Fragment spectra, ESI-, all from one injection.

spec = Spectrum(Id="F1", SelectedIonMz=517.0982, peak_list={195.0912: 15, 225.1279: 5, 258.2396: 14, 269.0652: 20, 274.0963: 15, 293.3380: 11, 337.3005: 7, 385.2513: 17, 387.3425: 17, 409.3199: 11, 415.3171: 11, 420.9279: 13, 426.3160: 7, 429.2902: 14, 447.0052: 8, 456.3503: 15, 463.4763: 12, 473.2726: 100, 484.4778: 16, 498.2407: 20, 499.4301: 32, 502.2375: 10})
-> Ion formula probably C24H21O13-. This scan alone may not settle the call. Some main peaks are unassigned, so the spectrum may be mixed. It comes off at 3025 s. CE 35.

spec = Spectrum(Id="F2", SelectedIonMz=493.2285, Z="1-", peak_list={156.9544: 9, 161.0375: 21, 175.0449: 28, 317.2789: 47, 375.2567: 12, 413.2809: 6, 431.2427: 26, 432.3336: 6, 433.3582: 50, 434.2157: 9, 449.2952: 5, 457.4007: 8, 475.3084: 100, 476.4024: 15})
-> The ion is C22H37O12-. This scan alone may not settle the call. Some main peaks are unassigned, so the spectrum may be mixed. It comes off at 3033 s. CE 35.

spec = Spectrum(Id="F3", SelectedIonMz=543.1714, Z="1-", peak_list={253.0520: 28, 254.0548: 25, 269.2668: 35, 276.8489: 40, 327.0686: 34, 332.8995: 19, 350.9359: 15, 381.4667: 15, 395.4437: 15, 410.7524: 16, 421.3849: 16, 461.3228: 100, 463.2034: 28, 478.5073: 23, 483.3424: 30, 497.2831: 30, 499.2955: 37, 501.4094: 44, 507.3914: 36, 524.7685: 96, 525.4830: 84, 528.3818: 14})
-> Ion formula probably C24H31O14-. Some main peaks are unassigned, so the spectrum may be mixed. It comes off at 3037 s. CE 35.

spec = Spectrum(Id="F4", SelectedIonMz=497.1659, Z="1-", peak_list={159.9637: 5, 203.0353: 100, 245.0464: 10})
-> Ion formula probably C23H29O12-. It comes off at 3044 s. CE 35.
Assigned peaks: 245.0464 = C13H9O5- | 203.0353 = C11H7O4-

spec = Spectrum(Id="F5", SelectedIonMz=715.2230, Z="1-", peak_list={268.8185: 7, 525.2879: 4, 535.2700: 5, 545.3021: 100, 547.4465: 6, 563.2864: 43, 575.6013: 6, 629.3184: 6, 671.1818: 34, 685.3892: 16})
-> Ion formula probably C35H39O16-. This ion alone may not settle the call. Some main peaks are unassigned, so the spectrum may be mixed. It comes off at 3048 s. CE 35.

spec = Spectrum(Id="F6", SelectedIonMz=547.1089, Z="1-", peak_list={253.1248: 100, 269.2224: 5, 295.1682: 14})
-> The ion is C25H23O14-. This scan alone may not settle the call. It comes off at 3063 s. CE 35.

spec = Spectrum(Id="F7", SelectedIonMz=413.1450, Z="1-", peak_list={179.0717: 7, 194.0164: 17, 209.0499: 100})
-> The ion is C19H25O10-. This scan alone may not settle the call. It comes off at 3074 s. CE 35.

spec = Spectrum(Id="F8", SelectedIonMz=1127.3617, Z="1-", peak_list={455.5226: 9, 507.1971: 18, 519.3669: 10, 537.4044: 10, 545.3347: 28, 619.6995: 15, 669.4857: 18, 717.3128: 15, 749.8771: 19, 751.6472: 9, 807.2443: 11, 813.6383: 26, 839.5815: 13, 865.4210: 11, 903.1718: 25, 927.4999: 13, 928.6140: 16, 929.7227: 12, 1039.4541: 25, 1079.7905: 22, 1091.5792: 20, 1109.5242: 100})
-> Ion formula probably C54H63O26-. Some main peaks are unassigned, so the spectrum may be mixed. It comes off at 3076 s. CE 35.

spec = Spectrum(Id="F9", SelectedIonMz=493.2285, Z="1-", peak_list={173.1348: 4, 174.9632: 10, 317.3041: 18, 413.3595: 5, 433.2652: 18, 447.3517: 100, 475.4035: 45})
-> Ion formula probably C22H37O12-. This scan alone may not settle the call. Some main peaks are unassigned, so the spectrum may be mixed. It comes off at 3090 s. CE 35.

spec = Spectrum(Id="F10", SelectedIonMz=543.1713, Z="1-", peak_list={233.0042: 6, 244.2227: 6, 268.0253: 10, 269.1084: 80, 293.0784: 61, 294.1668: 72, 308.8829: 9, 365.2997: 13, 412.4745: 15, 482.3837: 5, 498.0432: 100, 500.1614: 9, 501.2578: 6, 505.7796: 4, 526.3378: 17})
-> Ion formula probably C24H31O14-. This scan alone may not settle the call. Some main peaks are unassigned, so the spectrum may be mixed. It comes off at 3105 s. CE 35.

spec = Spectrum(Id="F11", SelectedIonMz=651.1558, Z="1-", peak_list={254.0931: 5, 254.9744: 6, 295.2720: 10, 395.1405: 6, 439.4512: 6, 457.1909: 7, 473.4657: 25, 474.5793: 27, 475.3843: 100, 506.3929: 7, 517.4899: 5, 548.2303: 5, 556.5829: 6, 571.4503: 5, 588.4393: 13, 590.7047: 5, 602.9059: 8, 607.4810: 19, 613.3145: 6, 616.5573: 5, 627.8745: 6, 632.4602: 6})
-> Ion formula probably C29H31O17-. This ion alone may not settle the call. Some main peaks are unassigned, so the spectrum may be mixed. It comes off at 3107 s. CE 35.

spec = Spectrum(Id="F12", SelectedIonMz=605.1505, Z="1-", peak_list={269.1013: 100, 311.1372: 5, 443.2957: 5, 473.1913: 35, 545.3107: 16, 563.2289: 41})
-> Ion formula probably C28H29O15-. This scan alone may not settle the call. It comes off at 3107 s. CE 35.

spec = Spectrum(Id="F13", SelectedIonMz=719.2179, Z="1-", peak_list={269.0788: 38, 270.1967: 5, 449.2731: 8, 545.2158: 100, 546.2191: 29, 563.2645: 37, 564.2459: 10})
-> Ion formula probably C34H39O17-. This scan alone may not settle the call. It comes off at 3122 s. CE 35.
Assigned peaks: 545.2158 = C32H33O8- (C2H6O9 lost)

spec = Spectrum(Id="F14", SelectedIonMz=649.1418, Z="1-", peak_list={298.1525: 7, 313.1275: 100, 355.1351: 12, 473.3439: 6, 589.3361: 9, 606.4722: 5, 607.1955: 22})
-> Ranked ion formulas (unconfirmed): C21H35N2O17P2- (54% of fragment height). It comes off at 3123 s. CE 35.

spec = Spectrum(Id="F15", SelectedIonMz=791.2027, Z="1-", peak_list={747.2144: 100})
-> Ion formula probably C36H39O20-. This scan alone may not settle the call. It comes off at 3140 s. CE 35.
Assigned peaks: 747.2144 = C35H39O18- (CO2 lost)

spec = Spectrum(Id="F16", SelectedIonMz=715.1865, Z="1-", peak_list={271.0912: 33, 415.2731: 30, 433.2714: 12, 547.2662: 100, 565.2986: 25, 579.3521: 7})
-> Ion formula probably C34H35O17-. This scan alone may not settle the call. Some main peaks are unassigned, so the spectrum may be mixed. It comes off at 3157 s. CE 35.

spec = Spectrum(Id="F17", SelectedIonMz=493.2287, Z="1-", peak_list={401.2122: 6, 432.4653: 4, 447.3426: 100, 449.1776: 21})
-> Ion formula probably C22H37O12-. This scan alone may not settle the call. Some main peaks are unassigned, so the spectrum may be mixed. It comes off at 3176 s. CE 35.

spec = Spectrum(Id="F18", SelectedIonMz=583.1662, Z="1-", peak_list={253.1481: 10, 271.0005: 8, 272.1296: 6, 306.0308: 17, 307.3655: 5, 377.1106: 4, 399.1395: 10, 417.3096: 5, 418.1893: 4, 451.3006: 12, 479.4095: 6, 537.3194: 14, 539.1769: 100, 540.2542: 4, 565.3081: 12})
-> Ion formula probably C26H31O15-. It comes off at 3185 s. CE 35.
Assigned peaks: 539.1769 = C25H31O13- (CO2 lost) | 377.1106 = C15H21O11-

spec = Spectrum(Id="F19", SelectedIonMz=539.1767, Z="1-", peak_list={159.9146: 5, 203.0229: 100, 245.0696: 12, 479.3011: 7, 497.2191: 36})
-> The ion is C25H31O13-. This scan alone may not settle the call. Some main peaks are unassigned, so the spectrum may be mixed. It comes off at 3191 s. CE 35.

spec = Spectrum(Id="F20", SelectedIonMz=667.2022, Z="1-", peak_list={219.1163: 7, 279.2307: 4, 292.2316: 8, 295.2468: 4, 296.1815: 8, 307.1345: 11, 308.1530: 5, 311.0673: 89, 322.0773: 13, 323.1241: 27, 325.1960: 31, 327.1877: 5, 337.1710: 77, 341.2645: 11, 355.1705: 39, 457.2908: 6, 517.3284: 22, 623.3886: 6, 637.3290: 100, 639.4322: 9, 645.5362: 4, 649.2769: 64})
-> Ion formula probably C34H35O14-. This scan alone may not settle the call. Some main peaks are unassigned, so the spectrum may be mixed. It comes off at 3267 s. CE 35.

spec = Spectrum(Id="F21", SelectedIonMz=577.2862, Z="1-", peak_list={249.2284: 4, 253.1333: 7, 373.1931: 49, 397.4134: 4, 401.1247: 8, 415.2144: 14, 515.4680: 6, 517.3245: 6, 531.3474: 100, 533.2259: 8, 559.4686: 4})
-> Ion formula probably C27H45O13-. This scan alone may not settle the call. Some main peaks are unassigned, so the spectrum may be mixed. It comes off at 3315 s. CE 35.

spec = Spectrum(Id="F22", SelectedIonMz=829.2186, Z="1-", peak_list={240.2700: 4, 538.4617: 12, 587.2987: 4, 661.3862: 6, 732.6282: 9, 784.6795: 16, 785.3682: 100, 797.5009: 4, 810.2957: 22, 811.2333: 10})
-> Ion formula probably C39H41O20-. This scan alone may not settle the call. Some main peaks are unassigned, so the spectrum may be mixed. It comes off at 3319 s. CE 35.

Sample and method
Listed for the study as a whole: Petroselinum crispum, blank sample
Mass spectrometer: LTQ-FT (Thermo Fisher Scientific)
Run details: tissue: root; treatment: cultivation shelf grown; cultivar: Paramount; organism: Petroselinum crispum
Project: LC-MS analysis of parsley
